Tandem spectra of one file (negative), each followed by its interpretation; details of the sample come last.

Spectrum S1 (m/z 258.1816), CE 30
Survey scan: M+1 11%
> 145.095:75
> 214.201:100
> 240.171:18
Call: Ion formula probably C12H24N3O3-. A better scan would help confirm this. Much of the strong signal is not assigned to this ion. RT = 344 s

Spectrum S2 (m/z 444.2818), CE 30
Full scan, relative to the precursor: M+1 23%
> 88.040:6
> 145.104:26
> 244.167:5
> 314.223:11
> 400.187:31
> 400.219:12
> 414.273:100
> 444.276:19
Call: Ion formula probably C20H38N5O6-. A better scan would help confirm this. (p = 0.81). RT = 339 s.
Fragment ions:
  88.040: C3H6NO2-
  145.104: C11H13-
  244.167: C11H22N3O3-
  400.219: C17H30N5O6- loss of C3H8
  414.273: C19H36N5O5- loss of CH2O

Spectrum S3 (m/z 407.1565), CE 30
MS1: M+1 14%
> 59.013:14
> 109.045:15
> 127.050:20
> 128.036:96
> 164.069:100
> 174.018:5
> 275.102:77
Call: Tentatively Asn-Glu-Phe, NC(=O)CC(N)C(=O)NC(CCC(=O)O)C(=O)NC(Cc1ccccc1)C(=O)O or a related isomer (C18H24N4O7, [M-H]-). A better scan would help confirm this. (p = 0.52). RT = 346 s.
Fragment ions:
  59.013: C2H3O2-
  127.050: C5H7N2O2-
  128.036: C5H6NO3-
Ranked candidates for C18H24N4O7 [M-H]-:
  Asn-Glu-Phe, NC(=O)CC(N)C(=O)NC(CCC(=O)O)C(=O)NC(Cc1ccccc1)C(=O)O 34%
  something else 66%

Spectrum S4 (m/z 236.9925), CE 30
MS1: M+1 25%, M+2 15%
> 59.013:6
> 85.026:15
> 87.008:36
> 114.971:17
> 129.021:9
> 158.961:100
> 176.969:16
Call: Reads as inorganic or metal-containing ion. (p = 0.80). RT = 342 s

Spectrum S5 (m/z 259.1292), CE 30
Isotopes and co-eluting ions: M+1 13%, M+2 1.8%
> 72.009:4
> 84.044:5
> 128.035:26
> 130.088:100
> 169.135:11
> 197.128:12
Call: Ion formula C11H19N2O5-; adduct and structure open. Likely class: Carboxylic acids and derivatives. A better scan would help confirm this. (p = 0.98). RT = 339 s.
Fragment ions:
  72.009: C2H2NO2- loss of C9H17NO3
  84.044: C4H6NO- loss of C7H13NO4
  128.035: C5H6NO3- loss of C6H13NO2
  130.088: C6H12NO2- loss of C5H7NO3
  169.135: C9H17N2O- loss of C2H2O4
  197.128: C10H17N2O2- loss of CH2O3

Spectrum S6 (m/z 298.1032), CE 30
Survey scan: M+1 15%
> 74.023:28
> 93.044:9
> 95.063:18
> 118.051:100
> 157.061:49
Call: Ranked ion formulas (unconfirmed): C12H16N3O6- (100% of fragment height). Top candidate: [M-H]- of C12H17N3O6. Under C12H16N3O6-: main product ions: 157.061 C6H9N2O3-, 118.051 C4H8NO3-, 95.063 C5H7N2-, 93.044 C5H5N2-, 74.023 C2H4NO2-. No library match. RT = 344 s

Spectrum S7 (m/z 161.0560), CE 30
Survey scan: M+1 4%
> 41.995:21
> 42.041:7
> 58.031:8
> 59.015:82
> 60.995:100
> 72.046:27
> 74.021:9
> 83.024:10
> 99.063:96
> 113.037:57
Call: Small ions: 83.024 C3H3N2O-, 72.046 C3H6NO-, 58.031 C2H4NO-. No confident formula. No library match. RT = 347 s

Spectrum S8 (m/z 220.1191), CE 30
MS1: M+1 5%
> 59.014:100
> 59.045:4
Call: Ion formula probably C9H18NO5-. (p = 0.62). RT = 342 s.
Fragment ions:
  59.014: C2H3O2- loss of C7H15NO3

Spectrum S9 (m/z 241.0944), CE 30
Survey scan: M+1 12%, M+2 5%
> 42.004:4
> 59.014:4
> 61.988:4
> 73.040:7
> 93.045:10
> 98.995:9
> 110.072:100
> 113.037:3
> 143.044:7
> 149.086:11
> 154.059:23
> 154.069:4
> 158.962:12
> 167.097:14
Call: C9H13N4O4-; most likely C9H14N4O4 as [M-H]-. No structure assigned. Likely class: Carboxylic acids and derivatives. (p = 0.90). RT = 342 s.
Fragment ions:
  73.040: C2H5N2O- loss of C7H8N2O3
  93.045: C5H5N2- loss of C4H8N2O4
  110.072: C5H8N3- loss of C4H5NO4
  143.044: C5H7N2O3- loss of C4H6N2O
Ranked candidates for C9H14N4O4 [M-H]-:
  Nt-Histidinylalanine, NC(Cc1cn(CC(N)C(=O)O)cn1)C(=O)O 13%
  Np-Histidinylalanine, NC(Cc1cncn1CC(N)C(=O)O)C(=O)O 6%
  Ser-His, NC(CO)C(=O)NC(Cc1cnc[nH]1)C(=O)O 5%
  something else 76%

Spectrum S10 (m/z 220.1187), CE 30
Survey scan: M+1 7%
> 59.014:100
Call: C9H18NO5-; most likely C9H19NO5 as [M-H]-. No structure assigned. A better scan would help confirm this. (p = 0.79). RT = 342 s.
Fragment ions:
  59.014: C2H3O2- loss of C7H15NO3

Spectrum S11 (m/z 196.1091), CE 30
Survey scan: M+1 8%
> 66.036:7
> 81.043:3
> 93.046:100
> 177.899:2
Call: C9H14N3O2-; most likely C9H15N3O2 as [M-H]-. No structure assigned. Likely class: Carboxylic acids and derivatives. (p = 0.87). RT = 346 s.
Fragment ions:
  66.036: C4H4N- loss of C5H10N2O2
  93.046: C5H5N2- loss of C4H9NO2
Ranked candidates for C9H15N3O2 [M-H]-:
  Hercynine, C[N+](C)(C)C(Cc1cnc[nH]1)C(=O)[O-] 45%
  3-(1H-imidazol-5-yl)-2-(propylamino)propanoic acid, CCCNC(Cc1cnc[nH]1)C(=O)O 3%
  something else 52%

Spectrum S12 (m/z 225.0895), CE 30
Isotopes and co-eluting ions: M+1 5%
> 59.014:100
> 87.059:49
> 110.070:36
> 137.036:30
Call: C10H13N2O4-; most likely C10H14N2O4 as [M-H]-. No structure assigned. A better scan would help confirm this. (p = 0.80). RT = 347 s.
Fragment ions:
  59.014: C2H3O2- loss of C8H10N2O2
  137.036: C6H5N2O2- loss of C4H8O2
Ranked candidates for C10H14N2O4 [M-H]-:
  Porphobilinogen, NCc1[nH]cc(CCC(=O)O)c1CC(=O)O 30%
  something else 70%

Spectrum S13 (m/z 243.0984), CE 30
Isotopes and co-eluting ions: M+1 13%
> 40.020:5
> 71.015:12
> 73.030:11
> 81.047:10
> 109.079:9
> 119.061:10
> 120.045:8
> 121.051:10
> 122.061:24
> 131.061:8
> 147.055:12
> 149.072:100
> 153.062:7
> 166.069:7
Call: Ion formula probably C10H15N2O5-. (p = 0.53). RT = 346 s.
Fragment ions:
  40.020: C2H2N-
  71.015: C3H3O2- loss of C7H12N2O3
  73.030: C3H5O2- loss of C7H10N2O3
  81.047: C4H5N2- loss of C6H10O5
  119.061: C7H7N2- loss of C3H8O5
  120.045: C7H6NO- loss of C3H9NO4
  121.051: C4H9O4- loss of C6H6N2O
  122.061: C7H8NO- loss of C3H7NO4
  131.061: C8H7N2- loss of C2H8O5
  147.055: C8H7N2O- loss of C2H8O4
  149.072: C8H9N2O- loss of C2H6O4

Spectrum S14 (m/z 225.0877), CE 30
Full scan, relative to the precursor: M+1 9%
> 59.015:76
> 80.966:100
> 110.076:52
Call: Ion formula probably C10H13N2O4-. Much of the strong signal is not assigned to this ion. RT = 349 s

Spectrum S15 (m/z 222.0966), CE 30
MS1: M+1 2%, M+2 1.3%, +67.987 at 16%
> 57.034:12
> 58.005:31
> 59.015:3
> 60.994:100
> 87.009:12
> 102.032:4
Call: Ion formula probably C8H16NO6-. This ion alone may not settle the call. (p = 0.77). RT = 344 s.
Fragment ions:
  57.034: C3H5O- loss of C5H11NO5
  60.994: CHO3- loss of C7H15NO3
  87.009: C3H3O3- loss of C5H13NO3

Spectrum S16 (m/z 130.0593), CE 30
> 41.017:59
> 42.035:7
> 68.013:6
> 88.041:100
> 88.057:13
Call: Small ions: 68.013 C3H2NO-. No confident formula. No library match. RT = 339 s

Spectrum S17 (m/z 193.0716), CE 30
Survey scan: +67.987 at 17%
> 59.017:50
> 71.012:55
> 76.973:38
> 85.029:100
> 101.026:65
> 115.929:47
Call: C7H13O6-; most likely C7H14O6 as [M-H]-. No structure assigned. Much of the strong signal is not assigned to this ion. RT = 347 s

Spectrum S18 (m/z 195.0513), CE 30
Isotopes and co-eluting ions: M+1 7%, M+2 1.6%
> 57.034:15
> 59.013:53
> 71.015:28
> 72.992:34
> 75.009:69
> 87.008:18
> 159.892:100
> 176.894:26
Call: Ion formula probably C6H11O7-. (p = 0.85). RT = 340 s.
Fragment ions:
  57.034: C3H5O- loss of C3H6O6
  59.013: C2H3O2- loss of C4H8O5
  71.015: C3H3O2- loss of C3H8O5
  72.992: C2HO3- loss of C4H10O4
  75.009: C2H3O3- loss of C4H8O4
  87.008: C3H3O3- loss of C3H8O4

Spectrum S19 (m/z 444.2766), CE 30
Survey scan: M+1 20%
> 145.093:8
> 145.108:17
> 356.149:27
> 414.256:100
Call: Ion formula probably C20H38N5O6-. A better scan would help confirm this. RT = 340 s

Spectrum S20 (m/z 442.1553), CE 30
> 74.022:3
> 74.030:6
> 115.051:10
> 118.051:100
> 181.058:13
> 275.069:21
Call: Ion formula probably C16H28NO13-. A better scan would help confirm this. (p = 0.70). RT = 345 s.
Fragment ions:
  118.051: C4H8NO3-
Ranked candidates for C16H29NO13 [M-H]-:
  CC(O)C(N)C(=O)OCC1OC(OC2(CO)OC(CO)C(O)C2O)C(O)C(O)C1O 25%
  CC(O)C(N)C(=O)OC1C(OC2(CO)OC(CO)C(O)C2O)OC(CO)C(O)C1O 3%
  something else 72%

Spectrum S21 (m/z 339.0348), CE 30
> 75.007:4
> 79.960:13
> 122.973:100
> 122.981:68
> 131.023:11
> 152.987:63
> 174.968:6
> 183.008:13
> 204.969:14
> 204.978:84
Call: Ion formula C9H16NaO10S-; adduct and structure open. This ion alone may not settle the call. Much of the strong signal is not assigned to this ion. RT = 349 s

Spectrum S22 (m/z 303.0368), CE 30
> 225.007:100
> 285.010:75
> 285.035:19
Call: Ion formula probably C8H15O10S-. This ion alone may not settle the call. (p = 0.67). RT = 344 s.
Fragment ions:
  225.007: C6H9O7S- loss of C2H6O3

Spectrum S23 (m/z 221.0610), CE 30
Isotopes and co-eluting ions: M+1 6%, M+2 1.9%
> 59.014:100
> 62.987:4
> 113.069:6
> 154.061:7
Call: Ion formula probably C7H13N2O4S-. A better scan would help confirm this. (p = 0.87). RT = 345 s.
Fragment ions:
  59.014: C2H3O2- loss of C5H10N2O2S

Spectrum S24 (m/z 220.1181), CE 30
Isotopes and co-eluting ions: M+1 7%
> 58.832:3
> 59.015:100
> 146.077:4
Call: C9H18NO5-; most likely C9H19NO5 as [M-H]-. No structure assigned. A better scan would help confirm this. (p = 0.79). RT = 346 s.
Fragment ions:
  59.015: C2H3O2- loss of C7H15NO3

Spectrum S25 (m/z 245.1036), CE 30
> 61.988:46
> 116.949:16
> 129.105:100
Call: Ion formula probably C11H17O6-. A better scan would help confirm this. Much of the strong signal is not assigned to this ion. RT = 348 s

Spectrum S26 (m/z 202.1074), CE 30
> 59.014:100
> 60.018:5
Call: Likely Acetylcarnitine, CC(=O)OC(CC(=O)O)C[N+](C)(C)C (C9H17NO4, [M-H]-). (p = 0.79) The spectrum may be mixed. RT = 340 s.
Fragment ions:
  59.014: C2H3O2- acetate or sugar cross-ring ion
Ranked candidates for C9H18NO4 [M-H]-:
  Acetylcarnitine, CC(=O)OC(CC(=O)O)C[N+](C)(C)C 79%
  something else 21%

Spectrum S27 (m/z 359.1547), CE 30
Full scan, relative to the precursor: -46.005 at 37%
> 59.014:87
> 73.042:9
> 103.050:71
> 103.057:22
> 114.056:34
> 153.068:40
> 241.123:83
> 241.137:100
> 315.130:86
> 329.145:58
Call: Precursor loses CH2O to 329.145. Small ions: 114.056 C5H8NO2-, 73.042 C2H5N2O-, 59.014 C2H3O2-. Ranked ion formulas (unconfirmed): C18H23N4O2S- (100% of fragment height). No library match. RT = 344 s

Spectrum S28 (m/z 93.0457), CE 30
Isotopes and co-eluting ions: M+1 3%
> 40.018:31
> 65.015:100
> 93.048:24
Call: C5H5N2-; most likely C5H6N2 as [M-H]-. No structure assigned. A better scan would help confirm this. (p = 0.89). RT = 346 s.
Fragment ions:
  40.018: C2H2N- loss of C3H3N
  65.015: C3HN2- loss of C2H4

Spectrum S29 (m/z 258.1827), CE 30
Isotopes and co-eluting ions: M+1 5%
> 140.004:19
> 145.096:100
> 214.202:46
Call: C12H24N3O3-; most likely C12H25N3O3 as [M-H]-. No structure assigned. Likely class: Carboxylic acids and derivatives. A better scan would help confirm this. (p = 0.93). RT = 348 s.
Fragment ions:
  145.096: C6H13N2O2- loss of C6H11NO
Ranked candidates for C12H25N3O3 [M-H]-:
  isoleucyl-lysine, CCC(C)C(N)C(=O)NC(CCCCN)C(=O)O 17%
  leucyllysine, CC(C)CC(N)C(=O)NC(CCCCN)C(=O)O 10%
  2-amino-6-(6-aminohexanoylamino)hexanoic acid, NCCCCCC(=O)NCCCCC(N)C(=O)O 3%
  something else 70%

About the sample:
Organism listed for the study: Galaxea fascicularis, Clavularia inflata
MS platform: ABI Sciex 6600 TripleTOF
Run details: material: whole coral holobiont; method: HILIC, negative mode; treatment: heat stress (33 °C); time: 72 h; chromatography: HILIC; ACQUITY UPLC BEH Amide (100 x 2.1mm,1.7um)
Project: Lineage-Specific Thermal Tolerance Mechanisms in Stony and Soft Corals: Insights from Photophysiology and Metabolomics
